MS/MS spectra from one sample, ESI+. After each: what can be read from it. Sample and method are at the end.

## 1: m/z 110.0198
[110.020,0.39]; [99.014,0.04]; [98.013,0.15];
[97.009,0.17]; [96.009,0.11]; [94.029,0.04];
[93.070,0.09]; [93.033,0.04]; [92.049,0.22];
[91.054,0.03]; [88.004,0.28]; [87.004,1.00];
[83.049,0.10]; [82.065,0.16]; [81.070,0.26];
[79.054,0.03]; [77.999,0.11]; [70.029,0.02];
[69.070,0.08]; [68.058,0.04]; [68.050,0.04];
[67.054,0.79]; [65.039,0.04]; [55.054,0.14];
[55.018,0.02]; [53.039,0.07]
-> Likely magnesium adduct ion: MgC2H4N3O+. A better scan would help confirm this. (p = 0.89). RT = 7.5 min

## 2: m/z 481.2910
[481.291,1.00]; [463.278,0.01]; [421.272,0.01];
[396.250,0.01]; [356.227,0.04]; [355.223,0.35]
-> Likely formula C28H42O5 ([M+Na]+, ion C28H42NaO5+). Class: Prenol lipids. (p = 0.84). RT = 7.6 min.
Annotated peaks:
481.291 = precursor
355.223 = C21H32NaO3+
Structure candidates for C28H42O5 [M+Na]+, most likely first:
Chaxine B, CC(C)C(C)C=CC(C)C1CCC2C(=CC(=O)OC3(C)CCC(O)CC3=O)C(=O)CCC21C, p=0.30
CC(C)C(C)C=CC(C)C1CCC2C(=CC(=O)OC3CCC(C)(O)C(=O)C3)C(=O)CCC21C, p=0.05
none of these, p=0.65

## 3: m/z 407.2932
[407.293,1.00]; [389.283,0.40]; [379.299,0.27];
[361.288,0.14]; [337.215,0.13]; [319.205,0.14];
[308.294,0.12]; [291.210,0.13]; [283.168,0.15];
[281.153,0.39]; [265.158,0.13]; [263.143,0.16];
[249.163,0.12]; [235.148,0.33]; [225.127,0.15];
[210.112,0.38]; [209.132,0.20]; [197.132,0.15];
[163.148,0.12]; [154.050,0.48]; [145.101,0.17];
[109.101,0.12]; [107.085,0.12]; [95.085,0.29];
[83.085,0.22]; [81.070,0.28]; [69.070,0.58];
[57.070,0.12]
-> Tentative composition C28H39O2+. Another ion of the same compound would help confirm this. (p = 0.80). RT = 7.8 min.
Annotated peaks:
407.293 = precursor
389.283 = C28H37O+
379.299 = C27H39O+
361.288 = C27H37+
337.215 = C23H29O2+
319.205 = C23H27O+
291.210 = C22H27+
283.168 = C19H23O2+
281.153 = C19H21O2+
265.158 = C19H21O+
263.143 = C19H19O+
249.163 = C19H21+
235.148 = C18H19+
225.127 = C16H17O+
209.132 = C16H17+
197.132 = C15H17+
163.148 = C12H19+
145.101 = C11H13+
109.101 = C8H13+
107.085 = C8H11+
95.085 = C7H11+
83.085 = C6H11+
81.070 = C6H9+
69.070 = C5H9+
57.070 = C4H9+

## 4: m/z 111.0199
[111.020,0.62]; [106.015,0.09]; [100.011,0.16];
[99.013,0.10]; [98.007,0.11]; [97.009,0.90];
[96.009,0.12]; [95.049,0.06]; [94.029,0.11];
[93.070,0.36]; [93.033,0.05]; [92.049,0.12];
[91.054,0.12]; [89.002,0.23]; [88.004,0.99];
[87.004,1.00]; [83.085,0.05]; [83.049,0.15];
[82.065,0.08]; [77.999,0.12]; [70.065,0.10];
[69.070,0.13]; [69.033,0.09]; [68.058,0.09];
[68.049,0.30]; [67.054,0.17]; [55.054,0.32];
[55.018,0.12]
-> Small ions: 55.018 C3H3O+. RT = 7.7 min

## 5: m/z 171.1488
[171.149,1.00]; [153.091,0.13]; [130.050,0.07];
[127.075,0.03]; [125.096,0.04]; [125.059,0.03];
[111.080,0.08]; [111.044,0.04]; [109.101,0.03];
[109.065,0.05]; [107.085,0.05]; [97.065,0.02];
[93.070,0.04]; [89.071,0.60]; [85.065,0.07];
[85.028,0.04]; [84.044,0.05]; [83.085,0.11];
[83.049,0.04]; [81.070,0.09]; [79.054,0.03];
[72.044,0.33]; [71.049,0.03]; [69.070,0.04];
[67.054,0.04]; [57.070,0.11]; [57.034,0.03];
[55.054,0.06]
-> Likely formula C9H18N2O ([M+H]+, ion C9H19N2O+). A better scan would help confirm this. (p = 0.88). RT = 7.6 min.
Annotated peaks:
171.149 = precursor
125.096 = C8H13O+
111.080 = C7H11O+
109.101 = C8H13+
107.085 = C8H11+
93.070 = C7H9+
89.071 = C3H9N2O+
85.065 = C5H9O+
84.044 = C4H6NO+
83.085 = C6H11+
83.049 = C5H7O+
81.070 = C6H9+
79.054 = C6H7+
72.044 = C3H6NO+
71.049 = C4H7O+
69.070 = C5H9+
67.054 = C5H7+
57.070 = C4H9+
57.034 = C3H5O+
55.054 = C4H7+
Structure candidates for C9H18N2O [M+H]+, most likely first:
3-Cyclohexyl-1,1-dimethylurea, CN(C)C(=O)NC1CCCCC1, p=0.29
none of these, p=0.71

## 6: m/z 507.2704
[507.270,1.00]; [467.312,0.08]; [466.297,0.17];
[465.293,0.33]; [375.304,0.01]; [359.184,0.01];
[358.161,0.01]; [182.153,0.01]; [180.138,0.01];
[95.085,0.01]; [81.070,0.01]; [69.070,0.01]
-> The ion is C29H40NaO6+. Another ion of the same compound would help confirm this. RT = 7.6 min

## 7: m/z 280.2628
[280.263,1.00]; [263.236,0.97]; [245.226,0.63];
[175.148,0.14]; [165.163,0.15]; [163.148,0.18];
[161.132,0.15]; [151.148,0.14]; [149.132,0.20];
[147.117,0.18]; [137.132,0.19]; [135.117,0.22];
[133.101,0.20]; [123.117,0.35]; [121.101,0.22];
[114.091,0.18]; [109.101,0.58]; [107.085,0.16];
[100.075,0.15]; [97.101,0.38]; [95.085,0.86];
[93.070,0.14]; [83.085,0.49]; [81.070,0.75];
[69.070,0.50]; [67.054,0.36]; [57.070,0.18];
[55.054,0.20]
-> A weak lead: FA 18:2 amide, C18H33NO, [M+H]+. (p = 0.66). RT = 7.6 min.
Annotated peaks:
280.263 = precursor
263.236 = C18H31O+
245.226 = C18H29+
165.163 = C12H21+
163.148 = C12H19+
151.148 = C11H19+
149.132 = C11H17+
147.117 = C11H15+
137.132 = C10H17+
135.117 = C10H15+
114.091 = C6H12NO+
109.101 = C8H13+
107.085 = C8H11+
100.075 = C5H10NO+
97.101 = C7H13+
95.085 = C7H11+
93.070 = C7H9+
83.085 = C6H11+
81.070 = C6H9+
69.070 = C5H9+
67.054 = C5H7+
57.070 = C4H9+
55.054 = C4H7+

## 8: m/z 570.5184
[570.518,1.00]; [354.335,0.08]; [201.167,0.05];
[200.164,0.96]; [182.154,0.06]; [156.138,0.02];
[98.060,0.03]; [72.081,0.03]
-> Ranked ion formulas (unconfirmed): C33H68N3O4+ 0.21. RT = 7.7 min

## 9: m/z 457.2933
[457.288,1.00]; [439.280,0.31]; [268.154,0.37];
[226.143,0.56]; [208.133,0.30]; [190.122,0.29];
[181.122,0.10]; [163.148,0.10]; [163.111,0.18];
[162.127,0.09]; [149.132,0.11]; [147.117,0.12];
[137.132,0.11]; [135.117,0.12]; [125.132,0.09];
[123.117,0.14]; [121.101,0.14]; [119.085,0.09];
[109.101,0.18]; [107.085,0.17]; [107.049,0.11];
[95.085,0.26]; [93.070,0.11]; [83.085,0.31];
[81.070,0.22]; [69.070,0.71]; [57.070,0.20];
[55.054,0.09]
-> Small ions: 163.148 C12H19+, 163.111 C11H15O+, 162.127 C11H16N+, 149.132 C11H17+, 147.117 C11H15+, 137.132 C10H17+, 135.117 C10H15+, 125.132 C9H17+, 119.085 C9H11+, 109.101 C8H13+, 107.085 C8H11+, 107.049 C7H7O+, 95.085 C7H11+, 93.070 C7H9+, 83.085 C6H11+, 81.070 C6H9+, 69.070 C5H9+, 57.070 C4H9+, 55.054 C4H7+. RT = 7.6 min

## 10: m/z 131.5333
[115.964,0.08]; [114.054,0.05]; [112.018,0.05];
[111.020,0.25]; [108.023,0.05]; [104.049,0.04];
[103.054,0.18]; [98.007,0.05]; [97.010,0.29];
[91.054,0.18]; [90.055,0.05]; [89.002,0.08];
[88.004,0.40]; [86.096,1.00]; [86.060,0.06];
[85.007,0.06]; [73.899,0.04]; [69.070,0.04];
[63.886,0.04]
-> No annotation. RT = 7.8 min

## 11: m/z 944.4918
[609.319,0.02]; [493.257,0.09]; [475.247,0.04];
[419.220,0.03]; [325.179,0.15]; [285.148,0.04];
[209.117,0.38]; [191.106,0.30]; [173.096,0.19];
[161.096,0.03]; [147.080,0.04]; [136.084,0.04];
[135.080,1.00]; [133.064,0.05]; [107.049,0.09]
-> Likely formula C57H66O11 ([M+NH4]+, ion C57H70NO11+). (p = 0.85). RT = 7.7 min.
Annotated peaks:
493.257 = C30H37O6+
325.179 = C21H25O3+
209.117 = C12H17O3+
191.106 = C12H15O2+
173.096 = C12H13O+
135.080 = C9H11O+
133.064 = C9H9O+
107.049 = C7H7O+
Structure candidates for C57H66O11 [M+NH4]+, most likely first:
CC(C)(c1ccc(OCC(O)CO)cc1)c1ccc(OCC(O)COc2ccc(C(C)(C)c3ccc(OCC(O)COc4ccc(C(C)(C)c5ccc(OCC6CO6)cc5)cc4)cc3)cc2)cc1 (in silico), p=0.16
none of these, p=0.84

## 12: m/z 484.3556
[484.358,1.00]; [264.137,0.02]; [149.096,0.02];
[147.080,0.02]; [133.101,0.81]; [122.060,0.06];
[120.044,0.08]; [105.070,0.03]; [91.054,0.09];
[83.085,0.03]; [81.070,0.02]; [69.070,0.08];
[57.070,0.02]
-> Tentative composition C25H47N4O5+. The selected precursor is its M+1 isotope peak. (p = 0.51). RT = 7.8 min

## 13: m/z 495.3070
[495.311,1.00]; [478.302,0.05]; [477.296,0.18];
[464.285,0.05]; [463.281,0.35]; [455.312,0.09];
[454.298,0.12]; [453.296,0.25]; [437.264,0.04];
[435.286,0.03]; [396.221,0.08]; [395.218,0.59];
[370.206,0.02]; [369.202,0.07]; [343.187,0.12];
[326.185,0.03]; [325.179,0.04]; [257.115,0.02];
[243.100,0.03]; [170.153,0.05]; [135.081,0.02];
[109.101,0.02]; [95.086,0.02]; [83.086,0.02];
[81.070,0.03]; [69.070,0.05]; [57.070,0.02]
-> Ranked ion formulas (unconfirmed): C29H44NaO5+ 0.17. Precursor loses H2O to 477.296, CH4O to 463.281, C2H2O to 453.296. Small ions: 170.153 C10H20NO+, 81.070 C6H9+, 69.070 C5H9+. RT = 7.7 min

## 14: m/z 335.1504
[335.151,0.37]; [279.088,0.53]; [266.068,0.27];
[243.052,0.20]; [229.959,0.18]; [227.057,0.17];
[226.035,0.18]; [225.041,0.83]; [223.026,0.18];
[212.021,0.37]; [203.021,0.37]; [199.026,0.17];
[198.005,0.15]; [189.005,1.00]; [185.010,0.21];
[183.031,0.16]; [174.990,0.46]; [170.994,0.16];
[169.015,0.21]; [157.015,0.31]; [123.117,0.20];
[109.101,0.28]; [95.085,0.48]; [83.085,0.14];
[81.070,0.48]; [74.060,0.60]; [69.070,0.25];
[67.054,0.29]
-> Precursor loses C4H8 to 279.088. Small ions: 109.101 C8H13+, 95.085 C7H11+, 83.085 C6H11+, 81.070 C6H9+, 74.060 C3H8NO+, 69.070 C5H9+, 67.054 C5H7+. RT = 7.7 min

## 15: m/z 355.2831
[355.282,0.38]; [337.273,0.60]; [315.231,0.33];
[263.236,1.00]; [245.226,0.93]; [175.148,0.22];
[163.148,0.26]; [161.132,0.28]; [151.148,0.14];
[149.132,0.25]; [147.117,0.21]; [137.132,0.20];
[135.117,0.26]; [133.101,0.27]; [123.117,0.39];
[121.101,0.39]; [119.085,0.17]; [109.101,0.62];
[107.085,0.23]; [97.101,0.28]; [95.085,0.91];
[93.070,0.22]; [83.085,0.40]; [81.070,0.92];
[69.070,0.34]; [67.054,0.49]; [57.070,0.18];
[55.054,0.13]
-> Likely formula C21H38O4 ([M+H]+, ion C21H39O4+). (p = 0.97). RT = 7.7 min.
Annotated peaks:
355.282 = precursor
337.273 = C21H37O3+
263.236 = C18H31O+
245.226 = C18H29+
175.148 = C13H19+
163.148 = C12H19+
161.132 = C12H17+
151.148 = C11H19+
149.132 = C11H17+
147.117 = C11H15+
137.132 = C10H17+
135.117 = C10H15+
119.085 = C9H11+
109.101 = C8H13+
107.085 = C8H11+
97.101 = C7H13+
95.085 = C7H11+
93.070 = C7H9+
83.085 = C6H11+
81.070 = C6H9+
69.070 = C5H9+
67.054 = C5H7+
57.070 = C4H9+
55.054 = C4H7+

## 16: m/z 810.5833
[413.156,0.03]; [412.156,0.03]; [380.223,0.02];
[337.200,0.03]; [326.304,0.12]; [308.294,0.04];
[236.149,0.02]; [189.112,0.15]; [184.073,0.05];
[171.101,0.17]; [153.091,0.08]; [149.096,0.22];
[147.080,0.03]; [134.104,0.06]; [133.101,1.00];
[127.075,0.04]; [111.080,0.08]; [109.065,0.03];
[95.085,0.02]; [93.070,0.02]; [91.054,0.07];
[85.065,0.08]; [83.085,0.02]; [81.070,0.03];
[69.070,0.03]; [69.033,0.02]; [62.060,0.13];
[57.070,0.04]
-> Small ions: 171.101 C9H15O3+, 149.096 C10H13O+, 111.080 C7H11O+, 91.054 C7H7+, 85.065 C5H9O+, 62.060 C2H8NO+. RT = 7.7 min

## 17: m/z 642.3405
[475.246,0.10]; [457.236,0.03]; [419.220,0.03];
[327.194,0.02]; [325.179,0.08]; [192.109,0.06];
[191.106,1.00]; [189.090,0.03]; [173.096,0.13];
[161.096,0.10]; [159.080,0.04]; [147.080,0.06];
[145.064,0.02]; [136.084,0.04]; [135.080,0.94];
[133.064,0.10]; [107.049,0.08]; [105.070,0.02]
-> [M+NH4]+ of C39H44O7, probably CC(C)(c1ccc(OCC(O)COc2ccc(C(C)(C)c3ccc(OCC4CO4)cc3)cc2)cc1)c1ccc(OCC2CO2)cc1. Class: Benzene and substituted derivatives. (p = 0.70). RT = 7.6 min.
Annotated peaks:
475.246 = C30H35O5+
325.179 = C21H25O3+
191.106 = C12H15O2+ (*C(C)(C)c1ccc(OCC2CO2)cc1)
173.096 = C12H13O+
161.096 = C11H13O+
147.080 = C10H11O+
135.080 = C9H11O+
133.064 = C9H9O+
107.049 = C7H7O+
Structure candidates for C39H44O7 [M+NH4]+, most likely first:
CC(C)(c1ccc(OCC(O)COc2ccc(C(C)(C)c3ccc(OCC4CO4)cc3)cc2)cc1)c1ccc(OCC2CO2)cc1, p=0.70
none of these, p=0.30

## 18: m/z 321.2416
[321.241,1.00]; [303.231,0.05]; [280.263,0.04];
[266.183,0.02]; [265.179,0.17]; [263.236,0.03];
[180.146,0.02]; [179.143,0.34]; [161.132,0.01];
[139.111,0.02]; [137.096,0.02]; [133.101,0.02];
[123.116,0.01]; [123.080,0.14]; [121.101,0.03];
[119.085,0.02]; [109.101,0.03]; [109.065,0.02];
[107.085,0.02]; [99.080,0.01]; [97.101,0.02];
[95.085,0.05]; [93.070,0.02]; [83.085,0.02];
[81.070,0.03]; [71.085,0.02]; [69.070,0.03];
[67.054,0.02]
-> A weak lead: FA 20:4;O, C20H32O3, [M+H]+. (p = 0.53). RT = 7.5 min.
Annotated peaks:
321.241 = precursor
303.231 = C20H31O2+
265.179 = C16H25O3+
263.236 = C18H31O+
179.143 = C12H19O+
161.132 = C12H17+
139.111 = C9H15O+
137.096 = C9H13O+
123.080 = C8H11O+
119.085 = C9H11+
109.101 = C8H13+
109.065 = C7H9O+
107.085 = C8H11+
99.080 = C6H11O+
97.101 = C7H13+
95.085 = C7H11+
93.070 = C7H9+
83.085 = C6H11+
81.070 = C6H9+
71.085 = C5H11+
69.070 = C5H9+
67.054 = C5H7+

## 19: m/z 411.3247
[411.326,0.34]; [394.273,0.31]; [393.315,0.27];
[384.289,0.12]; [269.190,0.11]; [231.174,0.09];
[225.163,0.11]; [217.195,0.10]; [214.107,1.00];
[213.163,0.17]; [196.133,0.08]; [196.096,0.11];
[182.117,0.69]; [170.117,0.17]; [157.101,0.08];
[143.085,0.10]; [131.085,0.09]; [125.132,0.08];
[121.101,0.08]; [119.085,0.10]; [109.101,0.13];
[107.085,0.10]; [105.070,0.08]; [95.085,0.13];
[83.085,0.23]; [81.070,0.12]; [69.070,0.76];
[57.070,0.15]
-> The ion is C28H43O2+. A better scan would help confirm this. (p = 0.98). RT = 7.5 min.
Annotated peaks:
411.326 = precursor
393.315 = C28H41O+
269.190 = C19H25O+
231.174 = C16H23O+
225.163 = C17H21+
217.195 = C16H25+
213.163 = C16H21+
157.101 = C12H13+
143.085 = C11H11+
131.085 = C10H11+
125.132 = C9H17+
119.085 = C9H11+
109.101 = C8H13+
107.085 = C8H11+
105.070 = C8H9+
95.085 = C7H11+
83.085 = C6H11+
81.070 = C6H9+
69.070 = C5H9+
57.070 = C4H9+

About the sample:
Species: Alternaria
Acquired on: Q Exactive
Method: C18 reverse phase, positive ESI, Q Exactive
Material: fungal culture extract
Extract: ethyl acetate
Time: 3 weeks
Data set: Chemical and Genetic Fungal Diversity
Repository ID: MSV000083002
